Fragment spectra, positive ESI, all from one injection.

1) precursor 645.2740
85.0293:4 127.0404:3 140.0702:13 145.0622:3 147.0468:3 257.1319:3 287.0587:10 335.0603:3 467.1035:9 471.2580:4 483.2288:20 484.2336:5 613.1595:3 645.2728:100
The ion is C28H46NaO15+. Another ion of the same compound would help confirm this. Observed at 3.2 min.

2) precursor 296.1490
84.9597:16 122.0599:25[C7H8NO+] 176.9384:13 190.1226:18[C12H16NO+] 204.9334:19 206.1180:12[C12H16NO2+ (loss of C3H6O3)] 218.1175:14[C13H16NO2+ (loss of C2H6O3)] 232.9282:83 236.1281:100[C13H18NO3+ (loss of C2H4O2)] 237.1316:17 250.1436:62[C14H20NO3+ (loss of CH2O2)] 250.9384:54 251.1508:11[C14H21NO3+•] 264.1227:13[C14H18NO4+ (loss of CH4O)]
C15H22NO5+; most likely C15H21NO5 as [M+H]+. No structure assigned. Observed at 3.2 min.

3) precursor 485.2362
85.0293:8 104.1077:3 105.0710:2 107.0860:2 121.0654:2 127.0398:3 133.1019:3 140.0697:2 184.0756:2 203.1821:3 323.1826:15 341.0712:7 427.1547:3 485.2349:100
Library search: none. Formula: undetermined. Precursor loses C6H10O5 to 323.1826. Small ions: 127.0398 C6H7O3+, 121.0654 C8H9O+, 107.0860 C8H11+, 104.1077 C5H14NO+, 85.0293 C4H5O2+. Commonly read as 104.1077 (choline), though other structures fit. Observed at 3.3 min.

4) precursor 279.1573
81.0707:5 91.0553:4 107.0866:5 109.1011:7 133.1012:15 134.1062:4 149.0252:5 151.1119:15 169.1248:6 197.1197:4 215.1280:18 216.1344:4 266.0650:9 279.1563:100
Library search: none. Formula candidates: C16H23O4+ (score 0.18, explains 47%). Small ions: 109.1011 C8H13+, 81.0707 C6H9+. Observed at 3.3 min.

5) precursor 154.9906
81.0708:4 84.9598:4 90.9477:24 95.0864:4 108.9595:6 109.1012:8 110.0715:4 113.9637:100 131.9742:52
Reads as iron adduct ion (FeC4H7N2O+). Observed at 3.3 min.

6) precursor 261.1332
81.0708:15[C6H9+] 90.9766:35 91.0545:22[C7H7+] 93.0708:13[C7H9+] 107.0855:21[C8H11+] 109.1011:54[C8H13+] 121.0661:25 133.1011:100 134.1059:14 151.1118:74[C10H15O+] 169.1221:27[C10H17O2+ (loss of C2H4O4)] 175.0301:12 202.1254:19 215.1277:29[C11H19O4+ (loss of CH2O2)]
Best ion formula, uncertain: C12H21O6+. Observed at 3.3 min.

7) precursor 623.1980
85.0285:20[C4H5O2+] 301.0696:15[C16H13O6+] 313.0699:73[C17H13O6+] 329.0652:64[C17H13O7+] 343.0809:23[C18H15O7+] 353.1082:40[C13H21O11+] 381.0969:51[C21H17O7+] 409.0916:100 410.0950:32 423.1067:16 427.1021:61[C22H19O9+] 428.1057:17 441.1172:24[C23H21O9+] 445.1129:34[C22H21O10+]
C29H35O15+; most likely C29H34O15 as [M+H]+. No structure assigned. Observed at 3.3 min.

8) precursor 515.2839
85.0293:3 145.0303:3 177.0547:12[C10H9O3+] 353.2300:100[C18H34NaO5+] 354.2336:25 515.2830:58[C24H44NaO10+ precursor]
Best ion formula, uncertain: C24H44NaO10+. A better scan would help confirm this. Observed at 3.3 min.

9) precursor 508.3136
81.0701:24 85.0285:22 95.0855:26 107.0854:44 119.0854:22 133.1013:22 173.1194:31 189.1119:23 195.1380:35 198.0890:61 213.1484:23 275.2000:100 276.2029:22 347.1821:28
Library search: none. Formula: undetermined. Small ions: 119.0854 C9H11+, 107.0854 C8H11+, 95.0855 C7H11+, 85.0285 C4H5O2+, 81.0701 C6H9+. Observed at 3.3 min.

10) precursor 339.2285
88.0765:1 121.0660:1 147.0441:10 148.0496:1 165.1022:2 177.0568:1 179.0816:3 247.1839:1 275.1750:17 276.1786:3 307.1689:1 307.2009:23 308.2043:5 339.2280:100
Best ion formula, uncertain: C21H32NaO2+. Another ion of the same compound would help confirm this. Observed at 3.3 min.

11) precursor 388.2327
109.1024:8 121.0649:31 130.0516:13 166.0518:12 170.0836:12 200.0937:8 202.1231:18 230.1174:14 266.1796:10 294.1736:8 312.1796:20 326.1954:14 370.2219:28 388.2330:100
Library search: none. Formula: undetermined. Precursor loses H2O to 370.2219. Observed at 3.3 min.

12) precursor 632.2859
76.0218:14[C2H6NS+] 140.0681:14 162.0219:25[C5H8NO3S+] 179.0486:28 233.0592:14 289.1801:15[C18H25O3+] 321.1512:16[C18H25O3S+] 346.1830:16 357.1490:19 364.1940:27[C20H30NO3S+] 382.2037:12[C20H32NO4S+] 467.2203:27 485.2315:100[C23H37N2O7S+] 486.2339:30
C28H46N3O11S+; most likely C28H45N3O11S as [M+H]+. No structure assigned. A better scan would help confirm this. Observed at 3.3 min.

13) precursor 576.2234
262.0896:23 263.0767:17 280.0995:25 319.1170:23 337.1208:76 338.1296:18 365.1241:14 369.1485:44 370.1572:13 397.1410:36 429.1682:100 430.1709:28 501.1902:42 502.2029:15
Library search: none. Formula: undetermined. Precursor loses C2H5NO2 to 501.1902. Observed at 3.3 min.

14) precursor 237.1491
81.0707:6[C6H9+] 105.0699:7[C8H9+] 109.0660:6 121.0646:9[C8H9O+] 135.0804:7[C9H11O+] 142.1226:9 159.1169:25[C12H15+ (loss of C2H6O3)] 163.0755:9[C10H11O2+ (loss of C4H10O)] 177.1274:11[C12H17O+ (loss of C2H4O2)] 181.0860:16[C10H13O3+ (loss of C4H8)] 196.0632:6 206.1541:8 219.1375:7[C14H19O2+ (loss of H2O)] 237.1484:100[C14H21O3+ precursor]
C14H21O3+; most likely C14H20O3 as [M+H]+. No structure assigned. Observed at 3.3 min.

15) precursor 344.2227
82.0654:2 91.0542:3[C7H7+] 93.0699:6[C7H9+] 107.0491:9[C7H7O+] 121.0648:61[C8H9O+] 122.0681:5 136.0755:2 206.1540:7[C13H20NO+] 218.1538:3[C14H20NO+] 224.1645:18[C13H22NO2+] 225.1674:3 236.1646:2[C14H22NO2+] 238.1800:3[C14H24NO2+] 344.2221:100[C21H30NO3+ precursor]
Best ion formula, uncertain: C21H30NO3+. A better scan would help confirm this. Observed at 3.3 min.

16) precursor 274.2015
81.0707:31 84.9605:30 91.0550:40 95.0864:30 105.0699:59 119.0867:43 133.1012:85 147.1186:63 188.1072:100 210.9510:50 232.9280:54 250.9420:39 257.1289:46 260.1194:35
Best ion formula, uncertain: C14H28NO4+. A better scan would help confirm this. Some main peaks are unassigned, so the spectrum may be mixed. Observed at 3.3 min.

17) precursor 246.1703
109.1012:99[C8H13+] 123.1168:29[C9H15+] 124.0869:100 127.1117:75[C8H15O+] 133.1010:29 137.0963:14[C9H13O+] 151.1119:21[C10H15O+ (loss of C2H9NO3)] 161.0960:17[C11H13O+ (loss of CH11NO3)] 173.1172:29[C9H17O3+ (loss of C3H7NO)] 179.1066:55[C11H15O2+ (loss of CH9NO2)] 197.1171:81[C11H17O3+ (loss of CH7NO)] 198.1204:13 211.1327:25[C12H19O3+ (loss of H2O + NH3)] 228.1308:14
C12H24NO4+; most likely C12H20O4 as [M+NH4]+. No structure assigned. Class: Keto acids and derivatives. Observed at 3.3 min.

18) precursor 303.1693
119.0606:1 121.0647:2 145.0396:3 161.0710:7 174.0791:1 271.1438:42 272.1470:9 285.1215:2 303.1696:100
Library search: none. Formula candidates: C17H23N2O3+ (score 0.41, explains 79%). Precursor loses CH4O to 271.1438. Observed at 3.3 min.

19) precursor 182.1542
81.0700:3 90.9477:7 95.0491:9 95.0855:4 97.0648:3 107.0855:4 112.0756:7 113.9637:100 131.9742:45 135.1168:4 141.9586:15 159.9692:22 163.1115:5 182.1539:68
Best ion formula, uncertain: C11H20NO+. Another ion of the same compound would help confirm this. Some main peaks are unassigned, so the spectrum may be mixed. Observed at 3.3 min.

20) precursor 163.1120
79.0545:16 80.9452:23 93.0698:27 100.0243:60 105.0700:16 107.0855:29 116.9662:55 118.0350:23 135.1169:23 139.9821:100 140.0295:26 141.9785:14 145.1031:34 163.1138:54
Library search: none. Formula: undetermined. Precursor loses CO to 135.1169. Small ions: 135.1169 C10H15+, 107.0855 C8H11+, 105.0700 C8H9+, 93.0698 C7H9+, 79.0545 C6H7+. Observed at 3.4 min.

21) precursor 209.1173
79.0544:37[C6H7+] 81.0700:49[C6H9+] 84.9598:100 93.0699:69[C7H9+] 95.0855:73[C7H11+] 102.9702:19 107.0855:53[C8H11+] 109.0648:18[C7H9O+] 119.0857:18[C9H11+ (loss of C3H6O3)] 133.1012:26 135.1168:77[C10H15+ (loss of C2H2O3)] 143.9968:29 145.1012:46[C11H13+ (loss of CH2O2 + H2O)] 163.1117:59[C11H15O+ (loss of CH2O2)]
The ion is C12H17O3+. Observed at 3.4 min.

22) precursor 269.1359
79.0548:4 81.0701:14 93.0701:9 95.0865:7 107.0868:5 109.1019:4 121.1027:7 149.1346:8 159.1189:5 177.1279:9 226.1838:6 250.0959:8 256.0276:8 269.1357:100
The ion is C12H22NaO5+. Another ion of the same compound would help confirm this. Observed at 3.4 min.

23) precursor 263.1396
81.0702:12[C6H9+] 121.0648:62[C8H9O+] 122.0680:11 125.0599:23[C7H9O2+] 133.1014:14 142.0882:9 151.1138:11 166.0499:20[C8H8NO3+ (loss of C6H11N)] 179.1064:16[C11H15O2+ (loss of C3H4N2O)] 191.0702:14[C11H11O3+ (loss of C3H8N2)] 215.1282:17 230.1210:12 247.1369:12 263.1393:100[C14H19N2O3+ precursor]
C14H19N2O3+; most likely C14H18N2O3 as [M+H]+. No structure assigned. Observed at 3.4 min.
Candidates for C14H18N2O3 [M+H]+, with the chance of each: Methohexital, C=CCC1(C(C)C#CCC)C(=O)NC(=O)N(C)C1=O: 0.47; not listed: 0.53

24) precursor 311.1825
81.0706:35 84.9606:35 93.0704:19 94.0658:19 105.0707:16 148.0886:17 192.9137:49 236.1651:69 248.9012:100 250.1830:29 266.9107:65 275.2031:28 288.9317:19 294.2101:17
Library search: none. Formula: undetermined. Small ions: 105.0707 C8H9+, 94.0658 C6H8N+, 93.0704 C7H9+, 81.0706 C6H9+. Observed at 3.4 min.

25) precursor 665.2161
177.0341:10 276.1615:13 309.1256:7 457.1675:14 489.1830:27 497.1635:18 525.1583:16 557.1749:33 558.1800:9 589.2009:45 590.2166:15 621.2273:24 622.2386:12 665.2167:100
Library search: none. Formula: undetermined. Precursor loses CO2 to 621.2273, C6H8O6 to 489.1830. Observed at 3.4 min.

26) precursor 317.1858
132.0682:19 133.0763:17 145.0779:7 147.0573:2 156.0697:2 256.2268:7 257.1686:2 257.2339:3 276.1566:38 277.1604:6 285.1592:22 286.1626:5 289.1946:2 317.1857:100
Best ion formula, uncertain: C18H25N2O3+. Observed at 3.4 min.

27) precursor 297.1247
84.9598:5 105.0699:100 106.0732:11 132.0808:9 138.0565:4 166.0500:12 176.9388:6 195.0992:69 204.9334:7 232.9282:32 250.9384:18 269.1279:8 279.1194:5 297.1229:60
Best ion formula, uncertain: C17H17N2O3+. Observed at 3.4 min.

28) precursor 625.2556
121.0648:65[C8H9O+] 201.0545:100[C12H9O3+] 202.0579:14 265.0852:16[C17H13O3+] 282.0883:22[C17H14O4+•] 291.0644:14[C18H11O4+] 297.1117:27[C18H17O4+] 323.0909:63[C19H15O5+] 324.0948:16 364.1184:16[C21H18NO5+] 460.1755:51[C27H26NO6+] 461.1786:16 488.1699:52[C28H26NO7+] 489.1729:20
Tentatively Cannabisin D, COc1cc(C2c3cc(O)c(OC)cc3C=C(C(=O)NCCc3ccc(O)cc3)C2C(=O)NCCc2ccc(O)cc2)ccc1O or a related isomer (C36H36N2O8, [M+H]+). Observed at 3.4 min.
Candidates for C36H36N2O8 [M+H]+, with the chance of each: Cannabisin D, COc1cc(C2c3cc(O)c(OC)cc3C=C(C(=O)NCCc3ccc(O)cc3)C2C(=O)NCCc2ccc(O)cc2)ccc1O: 0.32; COc1cc(C2c3cc(O)c(OC)cc3C(=CC(=O)NCCc3ccc(O)cc3)C2C(=O)NCCc2ccc(O)cc2)ccc1O: 0.08; Grossamide or its isomer, COc1cc(C2Oc3c(OC)cc(C=CC(=O)NCCc4ccc(O)cc4)cc3C2C(=O)NCCc2ccc(O)cc2)ccc1O: 0.06; Heliotropamide, COc1cc(C=C2C(=O)N(CCc3ccc(O)cc3)C(c3ccc(O)c(OC)c3)C2C(=O)NCCc2ccc(O)cc2)ccc1O: 0.03; COc1cc(C=C(C(=O)NCCc2ccc(O)cc2)C(=Cc2ccc(O)c(OC)c2)C(=O)NCCc2ccc(O)cc2)ccc1O: 0.03; not listed: 0.48

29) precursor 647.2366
81.0707:9[C6H9+] 105.0707:4[C8H9+] 109.1022:3[C8H13+] 119.0865:4[C9H11+] 140.0681:14[C5H11NNaO2+] 149.0976:7 162.0232:4 177.0343:7 179.0506:7 273.1887:3 291.1948:44 292.2004:6 308.0938:7 647.2357:100[C36H36N2NaO8+ precursor]
C36H36N2NaO8+; most likely C36H36N2O8 as [M+Na]+. No structure assigned. Another ion of the same compound would help confirm this. Observed at 3.4 min.

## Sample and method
Organism: Zea mays with Bacillus subtilis
MS platform: Q-Exactive
Study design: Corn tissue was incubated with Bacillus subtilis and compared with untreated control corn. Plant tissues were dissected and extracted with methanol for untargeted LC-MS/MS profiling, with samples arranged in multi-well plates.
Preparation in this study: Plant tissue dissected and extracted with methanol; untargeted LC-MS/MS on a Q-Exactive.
Extract: methanol
Material: corn plant tissue
Treatment: Bacillus subtilis inoculation
Project: Corn-Bacillus Interaction V
MassIVE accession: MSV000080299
